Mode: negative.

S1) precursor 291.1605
121.0281 50 C7H5O2- (loss of C10H18O2)
130.0151 23
131.0124 74
134.0365 50 C8H6O2-•
139.1111 24 C9H15O- (loss of C8H8O3)
141.1265 83 C9H17O- (loss of C8H6O3)
144.0314 13
145.0285 100 C9H5O2- (loss of C8H18O2)
147.0083 10
159.0445 8 C10H7O2- (loss of C7H16O2)
166.9917 7
186.9970 39
207.0038 19
217.0329 7
218.0311 10
245.0267 9
247.0583 17
247.1726 11
250.9943 7
270.9797 7
273.0563 7
291.1613 21 C17H23O4- precursor
Annotation?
[M-H]- of C17H24O4; a weak lead is monoisononyl phthalate, CC(C)CCCCCCOC(=O)c1ccccc1C(=O)O or something close to it. Class: Benzene and substituted derivatives. Retention time: 952 s. Collision energy 30.
Candidates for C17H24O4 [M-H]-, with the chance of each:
monoisononyl phthalate, CC(C)CCCCCCOC(=O)c1ccccc1C(=O)O, p=0.23
2-nonoxycarbonylbenzoic acid, CCCCCCCCCOC(=O)c1ccccc1C(=O)O, p=0.17
other, p=0.60

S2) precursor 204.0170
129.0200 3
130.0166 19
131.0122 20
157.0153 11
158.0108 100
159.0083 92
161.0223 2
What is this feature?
Neutral losses: CH2O2 to 158.0108, C2H2O3 to 130.0166. No formula scored well. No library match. Retention time: 952 s. Collision energy 30.

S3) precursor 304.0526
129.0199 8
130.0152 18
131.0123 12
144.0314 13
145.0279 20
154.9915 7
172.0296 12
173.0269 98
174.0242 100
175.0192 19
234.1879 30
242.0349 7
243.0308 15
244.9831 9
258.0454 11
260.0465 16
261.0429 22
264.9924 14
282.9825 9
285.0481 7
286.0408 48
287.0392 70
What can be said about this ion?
Neutral losses: H2O to 286.0408, CH2O2 to 258.0454. No formula scored well. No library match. Retention time: 953 s. Collision energy 30.

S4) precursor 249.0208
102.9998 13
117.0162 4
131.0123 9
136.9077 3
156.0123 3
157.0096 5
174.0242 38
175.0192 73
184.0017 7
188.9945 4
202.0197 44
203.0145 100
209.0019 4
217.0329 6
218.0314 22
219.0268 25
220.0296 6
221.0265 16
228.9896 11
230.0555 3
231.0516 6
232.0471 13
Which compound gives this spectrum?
Neutral losses: CH2O2 to 203.0145, C2H2O3 to 175.0192. No formula scored well. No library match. Retention time: 954 s. Collision energy 30.

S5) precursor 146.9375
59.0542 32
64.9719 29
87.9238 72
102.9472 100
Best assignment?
Reads as inorganic or metal-containing ion. Retention time: 955 s. Collision energy 30.

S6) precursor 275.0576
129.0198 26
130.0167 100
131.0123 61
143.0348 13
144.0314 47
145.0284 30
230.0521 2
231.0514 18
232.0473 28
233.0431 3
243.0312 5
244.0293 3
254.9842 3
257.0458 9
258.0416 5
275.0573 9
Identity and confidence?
Reads as nickel adduct ion (NiC12H15N3O-). Retention time: 955 s. Collision energy 30.

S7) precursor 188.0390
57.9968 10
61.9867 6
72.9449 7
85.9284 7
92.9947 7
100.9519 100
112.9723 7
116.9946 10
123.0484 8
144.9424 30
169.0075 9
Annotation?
Reads as inorganic or metal-containing ion. Retention time: 955 s. Collision energy 30.

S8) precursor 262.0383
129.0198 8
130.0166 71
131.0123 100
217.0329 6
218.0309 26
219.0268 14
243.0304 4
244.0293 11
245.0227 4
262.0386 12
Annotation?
Reads as metal adduct ion. Retention time: 957 s. Collision energy 30.

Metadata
Organism: Homo sapiens
Acquired on: Agilent 6545 QTOF
Strain: MDA-MB-231
Genotype: control (empty vector)
Extract: 80% methanol
Material: breast cancer cells
Run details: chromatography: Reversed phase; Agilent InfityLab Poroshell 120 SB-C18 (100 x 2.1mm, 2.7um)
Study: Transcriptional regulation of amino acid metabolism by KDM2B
